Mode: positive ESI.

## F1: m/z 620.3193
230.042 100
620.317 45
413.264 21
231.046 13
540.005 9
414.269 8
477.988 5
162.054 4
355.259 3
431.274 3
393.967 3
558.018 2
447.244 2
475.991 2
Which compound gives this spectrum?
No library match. Candidate ion formulas, none certain: C29H51NO11P+, score 0.18. tR 5.9 min.

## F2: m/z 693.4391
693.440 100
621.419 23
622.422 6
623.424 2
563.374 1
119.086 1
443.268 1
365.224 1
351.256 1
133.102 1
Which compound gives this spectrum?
Best ion formula, uncertain: C33H66NaO13+. tR 5.9 min.
Possible structures for C33H66O13 [M+Na]+ (probability): CC(O)COC(C)COC(C)COC(C)COC(C)COC(C)COC(C)COC(C)COC(C)COC(C)COCCC(=O)O 0.49 | not listed 0.51

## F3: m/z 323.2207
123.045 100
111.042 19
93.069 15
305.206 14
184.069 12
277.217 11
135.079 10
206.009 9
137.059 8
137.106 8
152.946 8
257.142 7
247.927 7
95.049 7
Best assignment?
Assigned ions: 277.217 C18H29O2+, 137.059 C8H9O2+, 135.079 C9H11O+, 123.045 C7H7O2+, 95.049 C6H7O+, 93.069 C7H9+. Likely formula C19H30O4 ([M+H]+, ion C19H31O4+). tR 6.0 min.
Possible structures for C19H30O4 [M+H]+ (probability): O=C(O)CCCCCCCCCCCCc1cc(O)cc(O)c1 (in silico) 0.06 | 1-(3,5-dihydroxyphenyl)-12-hydroxytridecan-2-one, CC(O)CCCCCCCCCC(=O)Cc1cc(O)cc(O)c1 0.06 | not listed 0.88

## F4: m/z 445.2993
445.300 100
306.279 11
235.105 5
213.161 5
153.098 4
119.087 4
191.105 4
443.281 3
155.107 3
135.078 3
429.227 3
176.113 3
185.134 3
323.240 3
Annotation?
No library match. Formula: undetermined. tR 6.0 min.

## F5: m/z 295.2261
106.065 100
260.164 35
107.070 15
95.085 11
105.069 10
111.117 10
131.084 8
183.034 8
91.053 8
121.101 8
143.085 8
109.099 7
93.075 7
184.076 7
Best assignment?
Ion formula C18H31O3+; adduct and structure open. A better scan would help confirm this. Some main peaks are unassigned, so the spectrum may be mixed. tR 6.0 min.

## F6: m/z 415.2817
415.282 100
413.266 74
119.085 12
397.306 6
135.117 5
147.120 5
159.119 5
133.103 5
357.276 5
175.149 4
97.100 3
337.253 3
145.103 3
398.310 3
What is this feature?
Fragment formulas: 175.149 C13H19+, 135.117 C10H15+, 119.085 C9H11+. Ion formula C24H40NaO4+; adduct and structure open. tR 6.1 min.

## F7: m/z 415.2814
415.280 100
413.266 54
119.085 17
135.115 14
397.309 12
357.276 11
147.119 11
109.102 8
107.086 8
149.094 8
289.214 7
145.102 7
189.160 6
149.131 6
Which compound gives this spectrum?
Main product ions: 149.094 C8H14NaO+, 145.102 C11H13+, 119.085 C9H11+, 109.102 C8H13+, 107.086 C8H11+. Ion formula C24H40NaO4+; adduct and structure open. tR 6.1 min.

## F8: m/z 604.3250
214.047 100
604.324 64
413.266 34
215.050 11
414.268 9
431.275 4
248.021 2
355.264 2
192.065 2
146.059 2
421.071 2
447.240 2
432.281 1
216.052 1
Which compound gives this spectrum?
Best ion formula, uncertain: C34H47NNaO7+. tR 6.2 min.
Possible structures for C34H47NO7 [M+Na]+ (probability): CC(CCC(=O)O)C1CCC2C3C(O)CC4CC(OC(=O)CC5C(=O)Nc6ccccc65)CCC4(C)C3CC(O)C12C (in silico) 0.23 | not listed 0.77

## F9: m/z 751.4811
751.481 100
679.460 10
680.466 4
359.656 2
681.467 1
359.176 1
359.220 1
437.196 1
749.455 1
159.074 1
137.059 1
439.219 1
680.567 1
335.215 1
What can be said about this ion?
Best ion formula, uncertain: C36H72NaO14+. This ion alone may not settle the call. tR 6.2 min.

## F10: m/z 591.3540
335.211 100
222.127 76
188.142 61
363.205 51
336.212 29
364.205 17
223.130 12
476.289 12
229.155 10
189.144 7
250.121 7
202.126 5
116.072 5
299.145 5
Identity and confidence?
Peaks explained: 335.211 C22H27N2O+, 222.127 C16H16N+, 188.142 C13H18N+. Best ion formula, uncertain: C34H47N4O5+. tR 6.3 min.

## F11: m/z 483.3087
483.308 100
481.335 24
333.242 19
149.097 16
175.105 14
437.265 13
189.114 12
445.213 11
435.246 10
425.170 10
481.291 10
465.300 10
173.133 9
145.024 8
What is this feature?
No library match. Formula: undetermined. Precursor loses H2O to 465.300, C2H6O to 437.265. Fragments with one fitting formula: 173.133 C13H17+. tR 6.3 min.

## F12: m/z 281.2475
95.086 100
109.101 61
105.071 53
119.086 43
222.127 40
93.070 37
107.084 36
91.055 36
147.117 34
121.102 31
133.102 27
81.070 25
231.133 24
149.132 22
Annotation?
Tentatively the lipid FA 18:2 (C18H32O2, [M+H]+). tR 6.7 min.

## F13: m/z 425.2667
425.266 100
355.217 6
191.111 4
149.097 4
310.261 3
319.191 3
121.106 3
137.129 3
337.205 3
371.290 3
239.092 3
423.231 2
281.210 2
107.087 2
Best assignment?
Best ion formula, uncertain: C25H38NaO4+. A better scan would help confirm this. tR 6.8 min.

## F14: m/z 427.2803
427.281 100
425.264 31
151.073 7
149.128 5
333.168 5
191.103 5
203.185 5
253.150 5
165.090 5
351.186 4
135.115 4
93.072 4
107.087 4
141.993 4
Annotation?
Ion formula C25H40NaO4+; adduct and structure open. This ion alone may not settle the call. tR 6.8 min.

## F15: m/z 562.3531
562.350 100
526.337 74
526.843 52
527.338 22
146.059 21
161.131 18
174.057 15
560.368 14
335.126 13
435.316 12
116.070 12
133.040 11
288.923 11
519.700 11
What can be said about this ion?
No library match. Formula: undetermined. Fragments with one fitting formula: 116.070 C5H10NO2+. tR 6.9 min.

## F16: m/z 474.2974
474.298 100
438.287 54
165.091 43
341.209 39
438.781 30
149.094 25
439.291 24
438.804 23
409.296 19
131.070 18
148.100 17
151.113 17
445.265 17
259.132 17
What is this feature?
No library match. Formula: undetermined. Fragments with one fitting formula: 151.113 C10H15O+. tR 7.0 min.

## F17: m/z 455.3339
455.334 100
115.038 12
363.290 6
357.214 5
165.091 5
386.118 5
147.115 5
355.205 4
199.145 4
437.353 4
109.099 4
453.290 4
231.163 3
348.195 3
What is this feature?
Peaks explained: 363.290 C23H39O3+, 115.038 C5H7O3+. Best ion formula, uncertain: C24H48NaO6+. tR 7.3 min.

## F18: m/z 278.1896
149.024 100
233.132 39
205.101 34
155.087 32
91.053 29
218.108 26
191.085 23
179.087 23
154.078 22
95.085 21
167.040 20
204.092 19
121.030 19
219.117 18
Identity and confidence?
Main product ions: 233.132 C18H17+, 205.101 C16H13+, 191.085 C15H11+, 91.053 C7H7+. Ion formula C20H24N+; adduct and structure open. Some main peaks are unassigned, so the spectrum may be mixed. tR 7.3 min.

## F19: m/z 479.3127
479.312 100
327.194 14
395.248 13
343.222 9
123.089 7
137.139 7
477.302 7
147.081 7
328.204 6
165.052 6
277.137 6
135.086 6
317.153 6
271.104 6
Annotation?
Best ion formula, uncertain: C29H44NaO4+. A better scan would help confirm this. tR 7.6 min.

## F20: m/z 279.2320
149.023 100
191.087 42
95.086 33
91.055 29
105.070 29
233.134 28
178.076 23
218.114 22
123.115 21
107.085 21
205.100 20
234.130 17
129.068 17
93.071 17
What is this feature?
Fragment formulas: 105.070 C8H9+, 95.086 C7H11+, 91.055 C7H7+. Best ion formula, uncertain: C18H31O2+. Some main peaks are unassigned, so the spectrum may be mixed. tR 7.7 min.

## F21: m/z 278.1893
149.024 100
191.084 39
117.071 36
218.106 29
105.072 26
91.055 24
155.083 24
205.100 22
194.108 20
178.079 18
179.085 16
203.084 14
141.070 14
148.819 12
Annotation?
Ion formula C20H24N+; adduct and structure open. Some main peaks are unassigned, so the spectrum may be mixed. tR 7.8 min.

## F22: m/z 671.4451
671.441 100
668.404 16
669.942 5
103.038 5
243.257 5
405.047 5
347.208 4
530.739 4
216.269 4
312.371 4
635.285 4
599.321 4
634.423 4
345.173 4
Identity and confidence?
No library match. Formula: undetermined. Fragments with one fitting formula: 103.038 C4H7O3+. tR 7.9 min.

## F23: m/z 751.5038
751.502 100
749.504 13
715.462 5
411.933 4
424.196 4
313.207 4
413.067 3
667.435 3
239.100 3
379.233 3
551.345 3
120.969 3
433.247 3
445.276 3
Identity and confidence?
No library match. Formula: undetermined. tR 8.4 min.

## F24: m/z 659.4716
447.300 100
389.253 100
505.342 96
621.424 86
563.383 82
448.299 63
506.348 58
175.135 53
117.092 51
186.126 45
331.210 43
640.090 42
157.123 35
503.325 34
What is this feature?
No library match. Formula: undetermined. Fragments with one fitting formula: 157.123 C9H17O2+. tR 8.7 min.

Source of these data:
Source: Mus musculus
Instrument: maXis
Treatment: 2FL in drinking water
Method: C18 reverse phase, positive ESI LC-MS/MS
Material: feces
Treatment stage: Treatment
Time: day of treatment: d4
MassIVE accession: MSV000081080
